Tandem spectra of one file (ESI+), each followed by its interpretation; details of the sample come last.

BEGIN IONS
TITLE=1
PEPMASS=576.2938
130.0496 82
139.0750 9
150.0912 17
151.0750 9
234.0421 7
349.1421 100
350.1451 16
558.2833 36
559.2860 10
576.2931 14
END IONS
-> Precursor loses H2O to 558.2833. Tentative formulas, best first: C27H47NO10P+ (100% of fragment height); C26H46N3O9S+ (100% of fragment height). The first would be C27H46NO10P as [M+H]+. Under C27H47NO10P+: fragment formulas: 558.2833 C27H45NO9P+, 349.1421 C15H26O7P+, 151.0750 C9H11O2+, 150.0912 C9H12NO+, 139.0750 C8H11O2+, 130.0496 C5H8NO3+. Elutes at 467 s.

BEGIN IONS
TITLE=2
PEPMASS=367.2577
84.0815 15 C5H10N+
95.0853 26 C7H11+
109.1017 56 C8H13+
137.0963 100 C9H13O+
154.1234 32 C9H16NO+
196.1338 92 C11H18NO2+
214.1437 15 C11H20NO3+
223.1434 27 C12H19N2O2+
349.2513 16 C20H33N2O3+
351.2646 28
END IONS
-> Ion formula probably C20H35N2O4+. Elutes at 468 s.

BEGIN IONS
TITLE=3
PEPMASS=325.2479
74.0600 14 C3H8NO+
79.0213 54
80.0237 9
81.0171 17
95.0854 40 C7H11+
109.1015 23 C8H13+
125.0706 18 C6H9N2O+
181.1333 83 C10H17N2O+
196.1322 15 C11H18NO2+
307.2375 100 C18H31N2O2+
END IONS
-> Ion C18H33N2O3+, likely [M+H]+ of C18H32N2O3; structure open. Elutes at 468 s.

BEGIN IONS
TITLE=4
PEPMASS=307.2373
67.0542 6 C5H7+
84.0443 3
95.0856 26 C7H11+
109.1014 17 C8H13+
125.0720 19 C6H9N2O+
140.1421 4 C9H18N+
181.1331 100 C10H17N2O+
182.1373 6
196.1347 5 C11H18NO2+
307.2382 22 C18H31N2O2+ (precursor)
END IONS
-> Ion formula probably C18H31N2O2+. May be an in-source fragment. Elutes at 469 s.

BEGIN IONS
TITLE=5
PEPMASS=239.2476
55.0541 1 C4H7+
101.1070 3 C5H13N2+
130.1597 1
157.1694 22 C9H21N2+
158.1728 1
239.2475 100 C15H31N2+ (precursor)
END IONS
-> Ion C15H31N2+, likely [M+H]+ of C15H30N2; structure open. Class: Organonitrogen compounds. Elutes at 469 s.
Structure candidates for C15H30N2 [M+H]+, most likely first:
- 18% CCCCN(C=NC1CCCCC1)CCCC (in silico)
- 82% something else

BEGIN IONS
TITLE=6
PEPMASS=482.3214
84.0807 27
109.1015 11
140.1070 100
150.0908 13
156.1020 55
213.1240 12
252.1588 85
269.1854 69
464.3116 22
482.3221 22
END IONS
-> Precursor loses H2O to 464.3116. Tentative formulas, best first: C25H44N3O6+ (94% of fragment height). The first would be C25H43N3O6 as [M+H]+. Under C25H44N3O6+: peaks explained: 464.3116 C25H42N3O5+, 269.1854 C14H25N2O3+, 252.1588 C14H22NO3+, 213.1240 C10H17N2O3+, 156.1020 C8H14NO2+, 150.0908 C9H12NO+, 140.1070 C8H14NO+, 109.1015 C8H13+, 84.0807 C5H10N+. Elutes at 470 s.

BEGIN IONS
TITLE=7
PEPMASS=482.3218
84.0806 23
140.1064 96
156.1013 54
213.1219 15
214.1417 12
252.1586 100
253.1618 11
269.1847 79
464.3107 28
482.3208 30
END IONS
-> Precursor loses H2O to 464.3107. Tentative formulas, best first: C25H44N3O6+ (94% of fragment height). The first would be C25H43N3O6 as [M+H]+. Under C25H44N3O6+: main product ions: 464.3107 C25H42N3O5+, 269.1847 C14H25N2O3+, 252.1586 C14H22NO3+, 214.1417 C11H20NO3+, 213.1219 C10H17N2O3+, 156.1013 C8H14NO2+, 140.1064 C8H14NO+, 84.0806 C5H10N+. Elutes at 470 s.

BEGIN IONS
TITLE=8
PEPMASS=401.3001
98.0959 10 C6H12N+
123.1169 4 C9H15+
158.1536 100 C9H20NO+
159.1566 6
198.1485 3
226.1430 6 C12H20NO3+
244.1544 7 C12H22NO4+
245.1841 5 C12H25N2O3+
365.2799 5 C21H37N2O3+
END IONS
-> Ion formula probably C21H41N2O5+. This scan alone may not settle the call. Elutes at 471 s.

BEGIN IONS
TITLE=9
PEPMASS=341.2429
74.0603 22 C3H8NO+
95.0858 45 C7H11+
100.0755 88 C5H10NO+
139.1123 36 C9H15O+
156.1386 31 C9H18NO+
168.1006 17 C9H14NO2+
181.1337 35 C10H17N2O+
196.1331 26 C11H18NO2+
307.2370 100
325.2478 24
END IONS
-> Ion C18H33N2O4+, likely [M+H]+ of C18H32N2O4; structure open. Elutes at 471 s.

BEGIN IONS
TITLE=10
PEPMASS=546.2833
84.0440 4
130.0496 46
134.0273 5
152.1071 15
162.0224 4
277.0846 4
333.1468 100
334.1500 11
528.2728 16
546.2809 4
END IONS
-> Precursor loses H2O to 528.2728. Tentative formulas, best first: C26H45NO9P+ (97% of fragment height); C25H44N3O8S+ (97% of fragment height). The first would be C26H44NO9P as [M+H]+. Under C26H45NO9P+: fragments: 528.2728 C26H43NO8P+, 333.1468 C15H26O6P+, 152.1071 C9H14NO+, 130.0496 C5H8NO3+. Elutes at 473 s.

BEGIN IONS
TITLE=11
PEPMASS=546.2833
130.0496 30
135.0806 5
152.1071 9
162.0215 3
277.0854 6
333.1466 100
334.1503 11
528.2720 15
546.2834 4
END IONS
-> Precursor loses H2O to 528.2720. Tentative formulas, best first: C26H45NO9P+ (100% of fragment height); C25H44N3O8S+ (97% of fragment height). Elutes at 473 s.

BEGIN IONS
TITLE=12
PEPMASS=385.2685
60.0447 23 C2H6NO+
84.0805 100 C5H10N+
98.0596 28 C5H8NO+
109.1012 44 C8H13+
116.0720 19 C5H10NO2+
136.1118 64 C9H14N+
137.0965 30 C9H13O+
154.1221 52 C9H16NO+
196.1328 25 C11H18NO2+
367.2568 42 C20H35N2O4+
END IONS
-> Ion C20H37N2O5+, likely [M+H]+ of C20H36N2O5; structure open. Elutes at 473 s.
Structure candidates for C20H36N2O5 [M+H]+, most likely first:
- 12% C=C(C)CC(NC(=O)C(CO)NC(=O)CCCCC(C)C)C(O)C1(C)CO1 (in silico)
- 88% something else

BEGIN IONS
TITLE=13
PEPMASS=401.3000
60.0442 9 C2H6NO+
81.0700 12 C6H9+
102.0920 25 C5H12NO+
123.1166 12 C9H15+
138.1280 15 C9H16N+
156.1382 59 C9H18NO+
174.1482 26 C9H20NO2+
210.1487 12 C12H20NO2+
365.2785 100 C21H37N2O3+
366.2807 21
END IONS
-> Ion formula probably C21H41N2O5+. Elutes at 475 s.

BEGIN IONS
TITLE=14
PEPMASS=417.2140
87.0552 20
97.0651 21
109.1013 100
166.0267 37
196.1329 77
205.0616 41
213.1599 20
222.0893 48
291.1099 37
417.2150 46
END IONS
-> Small ions: 109.1013 C8H13+, 87.0552 C3H7N2O+. Tentative formulas, best first: C19H34N2O6P+ (91% of fragment height). Elutes at 475 s.

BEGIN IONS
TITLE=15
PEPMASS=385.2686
81.0704 34 C6H9+
88.0753 34 C4H10NO+
95.0854 24 C7H11+
100.0754 90 C5H10NO+
102.0914 56 C5H12NO+
139.1118 24 C9H15O+
156.1381 59 C9H18NO+
195.1487 26 C11H19N2O+
349.2478 100 C20H33N2O3+
367.2599 55 C20H35N2O4+
END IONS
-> Ion formula probably C20H37N2O5+. Elutes at 477 s.

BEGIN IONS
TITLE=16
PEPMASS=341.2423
60.0441 22 C2H6NO+
86.0598 100 C4H8NO+
95.0851 45 C7H11+
100.0753 24 C5H10NO+
125.0959 40 C8H13O+
139.1117 8 C9H15O+
142.1224 45 C8H16NO+
172.1328 9 C9H18NO2+
182.1189 8 C10H16NO2+
200.1280 15 C10H18NO3+
END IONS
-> Ion C18H33N2O4+, likely [M+H]+ of C18H32N2O4; structure open. Elutes at 478 s.

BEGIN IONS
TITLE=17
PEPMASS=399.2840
98.0966 100 C6H12N+
100.0758 88 C5H10NO+
109.1006 58 C8H13+
121.1010 93 C9H13+
138.1279 88 C9H16N+
156.1386 90 C9H18NO+
158.1539 85 C9H20NO+
363.2675 68
365.2771 84
381.2708 76 C21H37N2O4+
END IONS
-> Ion formula probably C21H39N2O5+. Elutes at 478 s.

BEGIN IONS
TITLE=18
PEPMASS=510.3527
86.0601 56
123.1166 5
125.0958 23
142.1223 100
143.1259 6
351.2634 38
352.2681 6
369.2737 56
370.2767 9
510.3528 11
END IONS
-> Small ions: 86.0601 C4H8NO+. Tentative formulas, best first: C25H53NO7P+ (85% of fragment height). Elutes at 478 s.

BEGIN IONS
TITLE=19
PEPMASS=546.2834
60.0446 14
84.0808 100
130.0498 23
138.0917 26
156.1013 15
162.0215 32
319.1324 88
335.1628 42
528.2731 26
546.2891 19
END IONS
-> Precursor loses H2O to 528.2731. Small ions: 130.0498 C5H8NO3+, 84.0808 C5H10N+, 60.0446 C2H6NO+. Tentative formulas, best first: C25H44N3O8S+ (100% of fragment height). Elutes at 479 s.

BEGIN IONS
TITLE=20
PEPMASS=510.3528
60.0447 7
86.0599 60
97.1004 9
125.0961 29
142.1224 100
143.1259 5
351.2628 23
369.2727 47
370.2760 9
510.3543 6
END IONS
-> Small ions: 97.1004 C7H13+, 86.0599 C4H8NO+, 60.0447 C2H6NO+. Tentative formulas, best first: C27H48N3O6+ (88% of fragment height). Elutes at 479 s.

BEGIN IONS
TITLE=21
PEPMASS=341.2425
60.0443 20 C2H6NO+
72.0444 55 C3H6NO+
109.1008 49 C8H13+
111.0802 83 C7H11O+
128.1065 100 C7H14NO+
186.1482 18 C10H20NO2+
196.1329 30 C11H18NO2+
197.1285 33 C10H17N2O2+
214.1445 19 C11H20NO3+
323.2327 20 C18H31N2O3+
END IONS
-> Ion C18H33N2O4+, likely [M+H]+ of C18H32N2O4; structure open. Elutes at 480 s.

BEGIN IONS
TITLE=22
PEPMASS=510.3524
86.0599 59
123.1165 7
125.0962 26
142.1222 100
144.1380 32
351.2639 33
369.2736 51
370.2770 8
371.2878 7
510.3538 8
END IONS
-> Small ions: 86.0599 C4H8NO+. Tentative formulas, best first: C27H48N3O6+ (92% of fragment height). Elutes at 485 s.

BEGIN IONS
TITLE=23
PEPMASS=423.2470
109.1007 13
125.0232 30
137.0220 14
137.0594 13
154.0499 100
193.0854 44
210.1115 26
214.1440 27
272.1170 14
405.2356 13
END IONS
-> Precursor loses H2O to 405.2356. Tentative formulas, best first: C22H35N2O6+ (92% of fragment height). The first would be C22H34N2O6 as [M+H]+. Under C22H35N2O6+: fragments: 405.2356 C22H33N2O5+, 214.1440 C11H20NO3+, 210.1115 C11H16NO3+, 193.0854 C11H13O3+, 154.0499 C7H8NO3+, 137.0594 C8H9O2+, 137.0220 C7H5O3+, 125.0232 C6H5O3+, 109.1007 C8H13+. Elutes at 486 s.

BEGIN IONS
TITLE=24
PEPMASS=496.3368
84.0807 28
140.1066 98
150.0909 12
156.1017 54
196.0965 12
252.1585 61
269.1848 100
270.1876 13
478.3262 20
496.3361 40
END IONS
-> Precursor loses H2O to 478.3262. Tentative formulas, best first: C26H46N3O6+ (93% of fragment height). The first would be C26H45N3O6 as [M+H]+. Under C26H46N3O6+: fragment formulas: 478.3262 C26H44N3O5+, 269.1848 C14H25N2O3+, 252.1585 C14H22NO3+, 196.0965 C10H14NO3+, 156.1017 C8H14NO2+, 150.0909 C9H12NO+, 140.1066 C8H14NO+, 84.0807 C5H10N+. Elutes at 487 s.

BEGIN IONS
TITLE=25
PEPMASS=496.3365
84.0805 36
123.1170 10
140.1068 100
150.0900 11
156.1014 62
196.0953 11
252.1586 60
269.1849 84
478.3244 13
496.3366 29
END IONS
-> Precursor loses H2O to 478.3244. Tentative formulas, best first: C26H46N3O6+ (96% of fragment height). The first would be C26H45N3O6 as [M+H]+. Under C26H46N3O6+: assigned ions: 478.3244 C26H44N3O5+, 269.1849 C14H25N2O3+, 252.1586 C14H22NO3+, 196.0953 C10H14NO3+, 156.1014 C8H14NO2+, 150.0900 C9H12NO+, 140.1068 C8H14NO+, 123.1170 C9H15+, 84.0805 C5H10N+. Elutes at 488 s.

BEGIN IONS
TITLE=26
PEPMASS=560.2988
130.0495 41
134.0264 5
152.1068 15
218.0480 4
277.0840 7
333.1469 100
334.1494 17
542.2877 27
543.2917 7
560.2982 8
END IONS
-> Precursor loses H2O to 542.2877. Tentative formulas, best first: C27H47NO9P+ (100% of fragment height); C26H46N3O8S+ (100% of fragment height). The first would be C27H46NO9P as [M+H]+. Under C27H47NO9P+: assigned ions: 542.2877 C27H45NO8P+, 333.1469 C15H26O6P+, 152.1068 C9H14NO+, 130.0495 C5H8NO3+. Elutes at 488 s.

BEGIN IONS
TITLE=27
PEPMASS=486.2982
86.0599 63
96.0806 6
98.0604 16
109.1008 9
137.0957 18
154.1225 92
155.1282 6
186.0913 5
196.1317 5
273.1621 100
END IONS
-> Small ions: 86.0599 C4H8NO+. Tentative formulas, best first: C24H44N3O5S+ (96% of fragment height). Elutes at 489 s.

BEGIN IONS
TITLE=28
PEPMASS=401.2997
81.0699 17 C6H9+
84.0806 66 C5H10N+
100.0757 19 C5H10NO+
111.0552 14 C5H7N2O+
123.1163 26 C9H15+
210.1482 21 C12H20NO2+
259.1194 14
365.2800 100 C21H37N2O3+
383.2889 37 C21H39N2O4+
385.2241 64
END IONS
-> Ion C21H41N2O5+, likely [M+H]+ of C21H40N2O5; structure open. Elutes at 490 s.

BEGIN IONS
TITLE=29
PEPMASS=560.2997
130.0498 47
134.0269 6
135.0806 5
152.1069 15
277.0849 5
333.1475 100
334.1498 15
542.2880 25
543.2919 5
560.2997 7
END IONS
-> Precursor loses H2O to 542.2880. Tentative formulas, best first: C27H47NO9P+ (100% of fragment height); C26H46N3O8S+ (100% of fragment height). The first would be C27H46NO9P as [M+H]+. Under C27H47NO9P+: assigned ions: 542.2880 C27H45NO8P+, 333.1475 C15H26O6P+, 152.1069 C9H14NO+, 135.0806 C9H11O+, 130.0498 C5H8NO3+. Elutes at 490 s.

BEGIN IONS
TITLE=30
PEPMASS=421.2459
109.1009 41 C8H13+
152.0470 31 C6H11KNO+
196.1324 28 C11H18NO2+
208.1095 17 C10H19KNO+
214.1433 19 C11H20NO3+
385.2239 100 C21H34KN2O2+
386.2270 16
387.2229 21
403.2347 66 C21H36KN2O3+
405.2331 17
END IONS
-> Ion formula probably C21H38KN2O4+. This ion alone may not settle the call. Elutes at 491 s.

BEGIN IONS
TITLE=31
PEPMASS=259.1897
81.0699 28 C6H9+
95.0851 53 C7H11+
109.1008 31 C8H13+
141.0907 26 C8H13O2+
157.0853 30 C8H13O3+
167.1059 50
171.1013 71 C9H15O3+
181.1219 23 C11H17O2+
185.1165 55 C10H17O3+
223.1687 100 C14H23O2+
END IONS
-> Ion C14H27O4+, likely [M+H]+ of C14H26O4; structure open. Elutes at 492 s.

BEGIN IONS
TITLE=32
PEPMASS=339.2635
79.0211 73
81.0172 23
81.0700 39 C6H9+
95.0857 38 C7H11+
123.1159 18 C9H15+
125.0703 18 C6H9N2O+
181.1330 100 C10H17N2O+
210.1475 19 C12H20NO2+
321.2524 99 C19H33N2O2+
322.2544 12
END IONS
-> Ion formula probably C19H35N2O3+. Elutes at 493 s.

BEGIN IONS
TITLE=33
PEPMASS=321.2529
67.0535 4
81.0699 18 C6H9+
84.0445 8 C4H6NO+
95.0853 19 C7H11+
123.1154 8 C9H15+
125.0711 23 C6H9N2O+
181.1328 100 C10H17N2O+
321.2525 22 C19H33N2O2+ (precursor)
END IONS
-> Ion formula probably C19H33N2O2+. This scan alone may not settle the call. Elutes at 493 s.

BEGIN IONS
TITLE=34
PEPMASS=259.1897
81.0699 29 C6H9+
95.0851 56 C7H11+
109.1008 35 C8H13+
141.0907 27 C8H13O2+
157.0851 26 C8H13O3+
167.1060 46
171.1009 72 C9H15O3+
181.1224 25 C11H17O2+
185.1166 57 C10H17O3+
223.1685 100 C14H23O2+
END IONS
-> Ion C14H27O4+, likely [M+H]+ of C14H26O4; structure open. Elutes at 493 s.

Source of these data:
Sample origin: Streptomyces coelicolor
Instrument: ESI-qQTOF Impact II
Preparation in this study: Ethyl acetate extraction of 100 ml cultures, resuspended in DMSO; UPLC BEH C18 with water/acetonitrile gradient, Bruker Impact II qTOF, positive mode, data-dependent MS/MS.
Run details: extract: ethyl acetate crude extract; strain: M1146-epn/tmc; medium: A1 medium; method: positive mode LC-MS/MS; genotype: heterologous expression of epn/tmc cluster
Data set: Streptomyces sp. BRA-346 HeterologousExpression
Tags: Marine Bacteria, Heterologous Expression, Epoxyketone peptides, Proteasome inhibitors, Metabolomics, NP3_MS_Workflow
Repository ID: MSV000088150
